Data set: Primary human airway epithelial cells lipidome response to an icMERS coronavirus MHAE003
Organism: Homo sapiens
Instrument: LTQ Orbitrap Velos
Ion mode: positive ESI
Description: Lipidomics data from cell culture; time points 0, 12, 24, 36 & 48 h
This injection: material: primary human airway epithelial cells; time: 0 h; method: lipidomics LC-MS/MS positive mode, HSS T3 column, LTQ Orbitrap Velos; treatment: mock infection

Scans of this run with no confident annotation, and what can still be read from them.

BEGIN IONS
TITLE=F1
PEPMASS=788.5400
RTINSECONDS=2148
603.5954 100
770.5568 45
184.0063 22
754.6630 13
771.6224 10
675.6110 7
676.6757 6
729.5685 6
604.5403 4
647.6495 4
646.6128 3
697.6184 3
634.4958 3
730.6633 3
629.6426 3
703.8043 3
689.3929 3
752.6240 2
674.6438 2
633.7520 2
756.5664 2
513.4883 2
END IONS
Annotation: Tentative composition C42H79NO10P+. (p = 0.82).
Peaks:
604.5403: C35H75NO4P+

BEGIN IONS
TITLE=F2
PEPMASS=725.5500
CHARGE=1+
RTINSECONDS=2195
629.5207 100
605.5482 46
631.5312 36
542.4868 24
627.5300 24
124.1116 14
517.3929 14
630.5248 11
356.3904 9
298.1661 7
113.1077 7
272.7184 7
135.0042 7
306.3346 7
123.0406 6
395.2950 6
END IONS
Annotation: Fragments with one fitting formula: 124.1116 C8H14N+, 113.1077 C6H13N2+.

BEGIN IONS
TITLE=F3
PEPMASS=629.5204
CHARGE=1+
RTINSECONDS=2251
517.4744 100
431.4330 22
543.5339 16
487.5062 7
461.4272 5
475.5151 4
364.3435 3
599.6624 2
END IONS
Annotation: Reads as inorganic or metal-containing ion. A better scan would help confirm this. (p = 0.64)

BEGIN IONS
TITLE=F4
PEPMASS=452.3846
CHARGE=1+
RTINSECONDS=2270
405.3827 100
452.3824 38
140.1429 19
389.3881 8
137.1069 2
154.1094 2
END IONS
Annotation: Fragments with one fitting formula: 140.1429 C9H18N+. Formula candidates: C26H50N3O3+ (score 0.10, explains 88%).

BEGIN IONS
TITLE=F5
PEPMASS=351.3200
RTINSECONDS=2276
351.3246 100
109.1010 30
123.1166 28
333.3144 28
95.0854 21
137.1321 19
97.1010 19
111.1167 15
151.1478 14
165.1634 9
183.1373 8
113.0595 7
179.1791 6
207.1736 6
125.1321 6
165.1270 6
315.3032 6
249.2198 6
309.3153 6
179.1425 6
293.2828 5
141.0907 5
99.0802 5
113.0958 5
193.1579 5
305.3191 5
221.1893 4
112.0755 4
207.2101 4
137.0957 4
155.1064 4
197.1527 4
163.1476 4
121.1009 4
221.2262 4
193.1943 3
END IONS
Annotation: Fragments with one fitting formula: 151.1478 C11H19+, 137.1321 C10H17+, 125.1321 C9H17+, 123.1166 C9H15+, 121.1009 C9H13+, 111.1167 C8H15+, 109.1010 C8H13+, 97.1010 C7H13+, 95.0854 C7H11+.

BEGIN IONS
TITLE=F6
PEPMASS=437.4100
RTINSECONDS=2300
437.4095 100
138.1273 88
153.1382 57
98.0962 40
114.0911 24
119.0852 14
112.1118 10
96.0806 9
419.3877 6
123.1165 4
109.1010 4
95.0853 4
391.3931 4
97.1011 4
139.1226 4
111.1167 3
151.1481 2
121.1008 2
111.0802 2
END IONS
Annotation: Tentative composition C27H53N2O2+. (p = 0.56).
Peaks:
437.4095: precursor
153.1382: C9H17N2+
139.1226: C8H15N2+
138.1273: C9H16N+
123.1165: C9H15+
119.0852: C9H11+
114.0911: C6H12NO+
112.1118: C7H14N+
109.1010: C8H13+
98.0962: C6H12N+
97.1011: C7H13+
96.0806: C6H10N+
95.0853: C7H11+

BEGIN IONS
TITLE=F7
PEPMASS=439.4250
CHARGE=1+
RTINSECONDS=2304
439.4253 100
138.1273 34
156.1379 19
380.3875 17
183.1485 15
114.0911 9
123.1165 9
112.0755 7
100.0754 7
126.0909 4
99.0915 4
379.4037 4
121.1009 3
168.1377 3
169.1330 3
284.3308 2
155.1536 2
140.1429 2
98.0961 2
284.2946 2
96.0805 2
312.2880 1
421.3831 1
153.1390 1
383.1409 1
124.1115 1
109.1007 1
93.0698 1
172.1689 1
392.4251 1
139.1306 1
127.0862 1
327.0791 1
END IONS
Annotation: Neutral losses: C2H4O2 to 379.4037. Fragments with one fitting formula: 155.1536 C9H19N2+, 140.1429 C9H18N+, 138.1273 C9H16N+, 123.1165 C9H15+, 121.1009 C9H13+, 99.0915 C5H11N2+, 98.0961 C6H12N+. Formula candidates: C27H55N2O2+ (score 0.23, explains 100%).

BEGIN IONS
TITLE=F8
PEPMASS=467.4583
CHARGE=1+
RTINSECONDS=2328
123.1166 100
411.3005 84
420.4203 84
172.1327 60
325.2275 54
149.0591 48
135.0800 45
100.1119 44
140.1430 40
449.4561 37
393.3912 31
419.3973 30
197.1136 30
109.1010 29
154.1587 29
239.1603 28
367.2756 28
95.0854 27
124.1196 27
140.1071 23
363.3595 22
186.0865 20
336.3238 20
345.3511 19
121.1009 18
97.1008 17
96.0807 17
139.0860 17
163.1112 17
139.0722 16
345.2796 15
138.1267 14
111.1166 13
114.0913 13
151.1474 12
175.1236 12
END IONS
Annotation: Fragments with one fitting formula: 154.1587 C10H20N+, 151.1474 C11H19+, 140.1430 C9H18N+, 140.1071 C8H14NO+, 138.1267 C9H16N+, 123.1166 C9H15+, 121.1009 C9H13+, 111.1166 C8H15+, 109.1010 C8H13+, 100.1119 C6H14N+, 97.1008 C7H13+, 96.0807 C6H10N+, 95.0854 C7H11+.
